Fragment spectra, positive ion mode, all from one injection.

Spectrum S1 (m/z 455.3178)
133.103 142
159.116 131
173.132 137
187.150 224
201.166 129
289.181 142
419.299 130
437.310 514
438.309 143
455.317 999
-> The ion is C29H43O4+. A better scan would help confirm this. tR 373 s.

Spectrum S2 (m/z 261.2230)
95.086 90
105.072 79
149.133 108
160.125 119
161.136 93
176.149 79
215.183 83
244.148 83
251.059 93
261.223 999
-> Tentative composition C18H29O+. tR 372 s.

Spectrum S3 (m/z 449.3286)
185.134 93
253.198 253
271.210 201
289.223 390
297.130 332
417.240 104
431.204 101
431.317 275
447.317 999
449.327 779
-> Tentative composition C27H45O5+. Much of the strong signal is not assigned to this ion. tR 365 s.

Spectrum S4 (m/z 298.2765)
83.086 209 C6H11+
97.105 197
109.103 121
131.051 103
147.118 114 C11H15+
215.128 144
250.252 267 C17H32N+
266.142 98
280.264 999 C18H34NO+
281.265 240
-> Tentative composition C18H36NO2+. tR 384 s.

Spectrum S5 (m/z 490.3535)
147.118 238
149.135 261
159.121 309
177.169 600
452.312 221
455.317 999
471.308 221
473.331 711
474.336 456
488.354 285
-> Tentative composition C29H48NO5+. tR 365 s.

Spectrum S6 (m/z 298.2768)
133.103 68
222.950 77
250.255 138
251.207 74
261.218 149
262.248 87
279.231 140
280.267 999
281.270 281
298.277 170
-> The ion is C18H36NO2+. A better scan would help confirm this. tR 390 s.

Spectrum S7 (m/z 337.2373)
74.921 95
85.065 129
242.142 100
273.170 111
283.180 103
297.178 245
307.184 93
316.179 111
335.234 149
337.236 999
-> Unassigned. tR 392 s.

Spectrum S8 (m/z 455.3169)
187.150 120
189.163 121
205.162 105
409.312 101 C28H41O2+
413.269 999 C26H37O4+
414.271 169
437.309 238
439.288 113 C28H39O4+
453.344 118
455.320 451 C29H43O4+ precursor
-> Tentative composition C29H43O4+. tR 382 s.

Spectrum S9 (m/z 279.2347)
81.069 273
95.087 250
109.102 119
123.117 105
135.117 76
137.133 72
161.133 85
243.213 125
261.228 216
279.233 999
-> The ion is C18H31O2+. tR 368 s.

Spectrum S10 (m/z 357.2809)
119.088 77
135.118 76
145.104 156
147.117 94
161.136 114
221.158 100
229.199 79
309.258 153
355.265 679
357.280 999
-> Tentative composition C24H37O2+. tR 379 s.

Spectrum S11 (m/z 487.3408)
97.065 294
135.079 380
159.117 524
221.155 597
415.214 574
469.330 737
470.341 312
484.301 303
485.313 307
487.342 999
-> Mass differences fit H2O to 469.330. Fragments with one fitting formula: 159.117 C12H15+, 97.065 C6H9O+. tR 389 s.

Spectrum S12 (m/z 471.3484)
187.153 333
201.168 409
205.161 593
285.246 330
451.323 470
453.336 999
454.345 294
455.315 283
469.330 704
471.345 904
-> Mass differences fit H2O to 453.336. tR 382 s.

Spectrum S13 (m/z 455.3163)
119.087 178
131.088 96
149.133 101 C11H17+
173.135 101
201.171 107
413.268 999 C26H37O4+
414.268 263
437.306 125 C29H41O3+
438.314 114 C29H42O3+•
455.320 236 C29H43O4+ precursor
-> Tentative composition C29H43O4+. tR 383 s.

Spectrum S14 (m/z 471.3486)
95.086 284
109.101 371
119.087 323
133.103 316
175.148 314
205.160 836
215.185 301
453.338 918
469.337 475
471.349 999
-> Likely formula C30H46O4 ([M+H]+, ion C30H47O4+). tR 383 s.

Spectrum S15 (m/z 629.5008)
261.224 311 C18H29O+
279.233 999 C18H31O2+
297.247 470
315.258 617
316.288 159
593.304 136
603.285 132
611.491 630 C36H67O7+
612.501 228
629.498 178 C36H69O8+ precursor
-> The ion is C36H69O8+. A better scan would help confirm this. tR 372 s.

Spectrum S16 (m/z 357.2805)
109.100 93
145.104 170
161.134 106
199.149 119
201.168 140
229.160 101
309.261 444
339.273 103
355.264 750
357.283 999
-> Formula candidates: C24H37O2+ (40% of fragment height). Under C24H37O2+: assigned ions: 309.261 C23H33+, 229.160 C16H21O+, 199.149 C15H19+. tR 378 s.

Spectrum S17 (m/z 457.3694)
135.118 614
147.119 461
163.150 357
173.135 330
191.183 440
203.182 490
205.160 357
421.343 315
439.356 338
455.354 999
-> The ion is C30H49O3+. Much of the strong signal is not assigned to this ion. tR 392 s.

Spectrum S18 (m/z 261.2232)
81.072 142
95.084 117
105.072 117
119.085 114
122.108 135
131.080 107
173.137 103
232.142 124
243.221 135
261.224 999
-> Tentative composition C18H29O+. This ion alone may not settle the call. tR 373 s.

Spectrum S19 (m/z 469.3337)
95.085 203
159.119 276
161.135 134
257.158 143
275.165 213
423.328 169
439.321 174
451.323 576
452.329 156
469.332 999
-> The ion is C30H45O4+. A better scan would help confirm this. tR 373 s.

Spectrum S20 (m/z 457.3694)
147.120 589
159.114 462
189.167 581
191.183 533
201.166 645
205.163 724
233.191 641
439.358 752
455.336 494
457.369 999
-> The ion is C30H49O3+. Much of the strong signal is not assigned to this ion. tR 389 s.

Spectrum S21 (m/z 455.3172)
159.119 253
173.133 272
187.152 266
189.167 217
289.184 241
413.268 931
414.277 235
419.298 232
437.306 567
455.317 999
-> Tentative composition C29H43O4+. tR 375 s.

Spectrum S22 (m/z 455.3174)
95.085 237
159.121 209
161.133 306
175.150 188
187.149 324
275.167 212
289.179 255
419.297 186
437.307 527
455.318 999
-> The ion is C29H43O4+. A better scan would help confirm this. tR 374 s.

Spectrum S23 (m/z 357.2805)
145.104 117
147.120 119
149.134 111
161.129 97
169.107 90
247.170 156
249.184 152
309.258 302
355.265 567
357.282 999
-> The ion is C24H37O2+. tR 379 s.

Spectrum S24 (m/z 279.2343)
81.070 142 C6H9+
95.086 132 C7H11+
109.100 86
121.101 61 C9H13+
123.118 76 C9H15+
137.133 51 C10H17+
161.134 61 C12H17+
243.211 61 C18H27+
261.224 155
279.234 999 C18H31O2+ precursor
-> The ion is C18H31O2+. May be an in-source fragment. tR 370 s.

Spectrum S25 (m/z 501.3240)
149.098 136
159.120 135
185.136 193
187.150 182
437.307 307 C29H41O3+
455.319 368 C29H43O4+
465.303 281 C30H41O4+
483.313 999 C30H43O5+
484.314 245
501.324 735 C30H45O6+ precursor
-> The ion is C30H45O6+. A better scan would help confirm this. tR 372 s.

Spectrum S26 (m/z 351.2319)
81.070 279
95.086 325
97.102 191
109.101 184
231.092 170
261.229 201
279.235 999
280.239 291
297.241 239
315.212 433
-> Mass differences fit 2 H2O to 315.212. Fragments with one fitting formula: 109.101 C8H13+, 97.102 C7H13+, 95.086 C7H11+, 81.070 C6H9+. tR 368 s.

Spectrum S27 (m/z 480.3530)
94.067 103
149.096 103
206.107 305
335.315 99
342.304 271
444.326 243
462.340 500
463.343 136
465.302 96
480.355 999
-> Tentative composition C24H50NO8+. A better scan would help confirm this. tR 385 s.

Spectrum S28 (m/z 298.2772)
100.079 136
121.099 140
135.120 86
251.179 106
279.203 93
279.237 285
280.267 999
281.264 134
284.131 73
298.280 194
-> Mass differences fit H2O to 280.267. tR 391 s.

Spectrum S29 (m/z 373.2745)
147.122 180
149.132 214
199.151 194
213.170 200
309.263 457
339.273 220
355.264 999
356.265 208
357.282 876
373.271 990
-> Mass differences fit H2O to 355.264. Fragments with one fitting formula: 149.132 C11H17+. tR 385 s.

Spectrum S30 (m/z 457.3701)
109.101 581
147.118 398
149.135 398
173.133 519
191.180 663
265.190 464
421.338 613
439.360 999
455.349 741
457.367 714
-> The ion is C30H49O3+. Much of the strong signal is not assigned to this ion. tR 391 s.

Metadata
Source: Mus musculus
Mass spectrometer: maXis
Preparation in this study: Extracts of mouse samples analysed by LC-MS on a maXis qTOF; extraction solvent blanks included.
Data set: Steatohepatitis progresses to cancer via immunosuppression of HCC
